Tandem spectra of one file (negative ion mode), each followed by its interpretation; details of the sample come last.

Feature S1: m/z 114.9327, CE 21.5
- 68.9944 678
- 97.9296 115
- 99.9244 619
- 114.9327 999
Reads as inorganic or metal-containing ion. A better scan would help confirm this. Confidence 0.78. Retention 900 s.

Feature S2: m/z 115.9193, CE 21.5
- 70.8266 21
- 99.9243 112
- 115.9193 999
Reads as inorganic or metal-containing ion. A better scan would help confirm this. Confidence 0.78. Retention 899 s.

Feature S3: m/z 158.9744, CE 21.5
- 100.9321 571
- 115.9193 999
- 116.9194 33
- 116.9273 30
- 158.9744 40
Reads as inorganic or metal-containing ion. Confidence 0.80. Retention 897 s.

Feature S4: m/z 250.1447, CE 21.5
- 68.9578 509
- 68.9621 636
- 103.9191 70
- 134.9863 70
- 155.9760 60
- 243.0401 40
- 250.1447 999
Reads as inorganic or metal-containing ion. A better scan would help confirm this. Confidence 0.78. Retention 900 s.

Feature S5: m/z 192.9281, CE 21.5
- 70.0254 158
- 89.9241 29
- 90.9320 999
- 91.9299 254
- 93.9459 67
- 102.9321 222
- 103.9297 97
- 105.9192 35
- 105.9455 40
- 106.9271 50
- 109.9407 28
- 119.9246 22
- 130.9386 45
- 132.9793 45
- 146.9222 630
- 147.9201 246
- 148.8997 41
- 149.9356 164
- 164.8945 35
Reads as inorganic or metal-containing ion. Confidence 0.80. Retention 899 s.

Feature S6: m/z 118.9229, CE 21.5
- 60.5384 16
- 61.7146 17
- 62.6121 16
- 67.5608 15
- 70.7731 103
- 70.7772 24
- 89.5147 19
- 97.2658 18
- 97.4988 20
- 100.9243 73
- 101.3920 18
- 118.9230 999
Reads as inorganic or metal-containing ion. A better scan would help confirm this. Confidence 0.78. The spectrum may be mixed. Retention 898 s.

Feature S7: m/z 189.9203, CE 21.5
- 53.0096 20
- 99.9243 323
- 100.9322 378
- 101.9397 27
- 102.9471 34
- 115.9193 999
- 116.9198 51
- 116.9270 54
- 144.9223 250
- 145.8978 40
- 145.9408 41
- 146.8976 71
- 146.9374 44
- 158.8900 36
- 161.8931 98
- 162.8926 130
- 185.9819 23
Reads as inorganic or metal-containing ion. Confidence 0.80. Retention 899 s.

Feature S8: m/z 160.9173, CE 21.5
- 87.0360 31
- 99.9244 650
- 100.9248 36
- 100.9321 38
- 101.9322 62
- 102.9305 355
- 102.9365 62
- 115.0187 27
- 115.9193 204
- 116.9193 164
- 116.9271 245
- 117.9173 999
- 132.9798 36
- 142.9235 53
Reads as inorganic or metal-containing ion. Confidence 0.80. The spectrum may be mixed. Retention 897 s.

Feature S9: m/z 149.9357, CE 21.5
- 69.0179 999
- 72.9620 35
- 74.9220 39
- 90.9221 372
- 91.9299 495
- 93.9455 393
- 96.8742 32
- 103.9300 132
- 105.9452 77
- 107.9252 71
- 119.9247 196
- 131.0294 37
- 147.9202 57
Reads as inorganic or metal-containing ion. Confidence 0.80. Retention 905 s.

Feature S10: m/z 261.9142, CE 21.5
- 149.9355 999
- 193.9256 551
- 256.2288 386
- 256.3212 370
Reads as inorganic or metal-containing ion. A better scan would help confirm this. Confidence 0.78. Retention 897 s.

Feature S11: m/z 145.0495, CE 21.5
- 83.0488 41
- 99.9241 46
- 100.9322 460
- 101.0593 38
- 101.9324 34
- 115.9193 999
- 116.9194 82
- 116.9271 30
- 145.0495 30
Reads as inorganic or metal-containing ion. Confidence 0.80. The spectrum may be mixed. Retention 897 s.

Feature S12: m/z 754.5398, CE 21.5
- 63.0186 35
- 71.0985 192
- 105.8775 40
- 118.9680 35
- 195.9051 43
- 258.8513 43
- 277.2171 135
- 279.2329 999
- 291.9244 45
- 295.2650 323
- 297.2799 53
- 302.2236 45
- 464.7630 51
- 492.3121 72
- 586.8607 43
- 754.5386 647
C42H77NO8P-; most likely C42H78NO8P as [M-H]-. No structure assigned. Confidence 0.96. Retention 896 s.
Peak formulas, by exact mass: 277.2171 C18H29O2-; 279.2329 C18H31O2-; 295.2650 C19H35O2-; 297.2799 C19H37O2-; 754.5386 C42H77NO8P- precursor

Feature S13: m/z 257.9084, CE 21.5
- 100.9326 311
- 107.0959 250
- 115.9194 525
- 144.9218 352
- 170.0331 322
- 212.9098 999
Reads as inorganic or metal-containing ion. Confidence 0.80. Retention 900 s.

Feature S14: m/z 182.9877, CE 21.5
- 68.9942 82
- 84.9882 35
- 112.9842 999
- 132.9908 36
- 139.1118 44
Reads as inorganic or metal-containing ion. A better scan would help confirm this. Confidence 0.78. Retention 899 s.

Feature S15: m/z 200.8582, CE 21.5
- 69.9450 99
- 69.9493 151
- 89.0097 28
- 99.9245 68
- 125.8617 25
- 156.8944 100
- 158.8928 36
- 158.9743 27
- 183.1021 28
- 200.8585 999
Reads as inorganic or metal-containing ion. Confidence 0.80. Retention 896 s.

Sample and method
Organism or sample type: Solanum lycopersicum
MS platform: Thermo Q Exactive Plus Orbitrap
This injection: method: C30 reversed phase, negative mode; strain: Moneymaker; extract: isopropanol/chloroform/methanol lipid extraction; material: roots; treatment: hypoxia (48 h waterlogging); chromatography: Reversed phase; Thermo Accucore C30 (150 x 2.1mm,2.6um)
Project: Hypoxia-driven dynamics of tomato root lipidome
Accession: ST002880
